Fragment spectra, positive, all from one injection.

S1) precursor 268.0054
156.961 6 C5H2ClN2S+
178.017 7
183.974 18
210.983 100 C7H4ClN4S+ loss of C2H3NO
211.982 6
212.983 23
222.984 13 C8H4ClN4S+ loss of CH3NO
224.978 5
268.005 8 C9H7ClN5OS+ (precursor)
Identity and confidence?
Best ion formula, uncertain: C9H7ClN5OS+. Eluted at 1.0 min.
Candidates for C9H6ClN5OS [M+H]+, with the chance of each: 25% O=C1CN=C(Nc2c(Cl)ccc3nsnc23)N1; 75% something else

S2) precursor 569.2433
393.150 8
393.207 100 C16H34NaO9+
394.215 22
569.248 11
What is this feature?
Likely formula C22H42O15 ([M+Na]+, ion C22H42NaO15+). A better scan would help confirm this. Eluted at 2.7 min.
Candidates for C22H42O15 [M+Na]+, with the chance of each: 11% O=C(O)C1OC(OCCOCCOCCOCCOCCOCCOCCOCCO)C(O)C(O)C1O (in silico); 89% something else

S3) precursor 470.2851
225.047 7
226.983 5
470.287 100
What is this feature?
The ion is C26H41NNaO5+. Another ion of the same compound would help confirm this. Eluted at 5.1 min.

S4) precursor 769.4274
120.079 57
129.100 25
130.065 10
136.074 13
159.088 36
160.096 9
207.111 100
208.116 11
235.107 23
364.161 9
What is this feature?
By mass alone: 130.065 C9H8N+. Eluted at 5.4 min.

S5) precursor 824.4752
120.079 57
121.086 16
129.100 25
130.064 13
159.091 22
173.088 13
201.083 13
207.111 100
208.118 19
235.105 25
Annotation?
By mass alone: 130.064 C9H8N+, 121.086 C5H13O3+. Eluted at 5.1 min.

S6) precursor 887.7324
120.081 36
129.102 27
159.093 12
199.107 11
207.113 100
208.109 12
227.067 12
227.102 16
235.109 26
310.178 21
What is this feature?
By mass alone: 129.102 C6H13N2O+, 120.081 C8H10N+. Commonly read as 120.081 (phenylalanine immonium), though other structures fit. Eluted at 5.3 min.

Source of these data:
Sample origin: Homo sapiens
Mass spectrometer: maXis
Material: plasma
Project: S aureus infection biomarkers
Repository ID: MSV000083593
